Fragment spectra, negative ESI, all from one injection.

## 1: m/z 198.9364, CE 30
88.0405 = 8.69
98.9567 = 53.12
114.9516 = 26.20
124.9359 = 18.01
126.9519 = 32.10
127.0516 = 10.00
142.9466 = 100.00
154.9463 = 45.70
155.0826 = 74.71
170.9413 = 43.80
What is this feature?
Likely inorganic or metal-containing ion. This scan alone may not settle the call. (p = 0.78). tR 76 s.

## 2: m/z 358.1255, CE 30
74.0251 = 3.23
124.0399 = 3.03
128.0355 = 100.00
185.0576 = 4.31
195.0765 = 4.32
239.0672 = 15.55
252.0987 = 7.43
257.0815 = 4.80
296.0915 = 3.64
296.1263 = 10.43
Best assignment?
Ion C14H20N3O8-, likely [M-H]- of C14H21N3O8; structure open. This scan alone may not settle the call. (p = 0.91). tR 76 s.
Ranked candidates for C14H21N3O8 [M-H]-: CC(O)C(NC(=O)C1CCC(=O)N1)C(=O)NC(CCC(=O)O)C(=O)O (in silico) (17%); not listed (83%)

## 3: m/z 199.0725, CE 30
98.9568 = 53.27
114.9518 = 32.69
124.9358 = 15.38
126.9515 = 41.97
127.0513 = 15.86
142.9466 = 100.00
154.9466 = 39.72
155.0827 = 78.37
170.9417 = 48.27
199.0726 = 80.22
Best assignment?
Assigned ions: 155.0827 C7H11N2O2-, 127.0513 C5H7N2O2-. The ion is C8H11N2O4-. Some main peaks are unassigned, so the spectrum may be mixed. The spectrum may be mixed. tR 77 s.

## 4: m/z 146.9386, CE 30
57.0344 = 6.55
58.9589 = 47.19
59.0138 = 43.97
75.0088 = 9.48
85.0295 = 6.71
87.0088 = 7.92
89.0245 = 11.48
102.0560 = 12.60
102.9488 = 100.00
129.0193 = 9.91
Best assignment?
Probably not a sample metabolite as such: iron adduct ion, FeC2H3O4-. (p = 0.97) The spectrum may be mixed. tR 79 s.

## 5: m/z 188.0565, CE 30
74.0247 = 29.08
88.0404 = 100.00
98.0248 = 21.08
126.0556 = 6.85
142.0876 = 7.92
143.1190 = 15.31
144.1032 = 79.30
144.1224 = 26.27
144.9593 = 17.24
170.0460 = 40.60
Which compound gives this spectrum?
Fragment formulas: 170.0460 C7H8NO4-, 126.0556 C6H8NO2-, 98.0248 C4H4NO2-, 88.0404 C3H6NO2-, 74.0247 C2H4NO2-. [M-H]- of C7H11NO5, probably 4-(1-carboxyethylamino)-4-oxobutanoic acid, CC(NC(=O)CCC(=O)O)C(=O)O. Class: Carboxylic acids and derivatives. (p = 0.71) The spectrum may be mixed. tR 79 s.
Ranked candidates for C7H11NO5 [M-H]-: 4-(1-carboxyethylamino)-4-oxobutanoic acid, CC(NC(=O)CCC(=O)O)C(=O)O (71%); not listed (29%)

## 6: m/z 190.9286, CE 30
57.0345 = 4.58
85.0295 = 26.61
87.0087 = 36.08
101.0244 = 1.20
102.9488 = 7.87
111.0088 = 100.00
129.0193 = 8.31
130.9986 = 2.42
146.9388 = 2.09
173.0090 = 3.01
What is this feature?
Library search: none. Formula: undetermined. The spectrum may be mixed. tR 79 s.

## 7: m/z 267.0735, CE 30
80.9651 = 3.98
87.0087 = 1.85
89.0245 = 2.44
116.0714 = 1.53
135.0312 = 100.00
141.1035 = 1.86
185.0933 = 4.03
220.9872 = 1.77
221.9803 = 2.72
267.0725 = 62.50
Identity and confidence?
Tentatively Inosine, O=c1nc[nH]c2c1ncn2C1OC(CO)C(O)C1O or a related isomer (C10H12N4O5, [M-H]-). (p = 0.63). tR 80 s.
Ranked candidates for C10H12N4O5 [M-H]-: Inosine, O=c1nc[nH]c2c1ncn2C1OC(CO)C(O)C1O (46%); Allopurinol riboside, OCC1OC(n2ncc3c(O)ncnc32)C(O)C1O (12%); 2-(hydroxymethyl)-5-(7H-purin-6-yloxy)oxolane-3,4-diol, OCC1OC(Oc2ncnc3nc[nH]c23)C(O)C1O (5%); not listed (37%)

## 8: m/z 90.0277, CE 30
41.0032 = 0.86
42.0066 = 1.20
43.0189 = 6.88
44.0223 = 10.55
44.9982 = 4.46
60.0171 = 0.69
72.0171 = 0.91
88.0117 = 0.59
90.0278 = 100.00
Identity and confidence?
The ion is C3H5O3-. The selected precursor is its M+1 isotope peak. tR 80 s.

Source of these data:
Organism or sample type: Lacticaseibacillus casei
Instrument: Thermo Orbitrap Exploris 120
Study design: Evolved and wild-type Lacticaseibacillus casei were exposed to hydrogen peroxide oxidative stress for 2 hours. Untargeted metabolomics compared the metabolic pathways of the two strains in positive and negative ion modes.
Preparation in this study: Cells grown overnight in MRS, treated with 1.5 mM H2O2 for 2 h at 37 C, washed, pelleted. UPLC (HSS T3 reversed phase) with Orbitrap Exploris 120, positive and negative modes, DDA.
Material: bacterial cells
Treatment: hydrogen peroxide oxidative stress
Genotype: evolved strain
Medium: MRS
Time: 2 hours
Method: negative ion mode, reversed phase
Dose: 1.5 mM
Project: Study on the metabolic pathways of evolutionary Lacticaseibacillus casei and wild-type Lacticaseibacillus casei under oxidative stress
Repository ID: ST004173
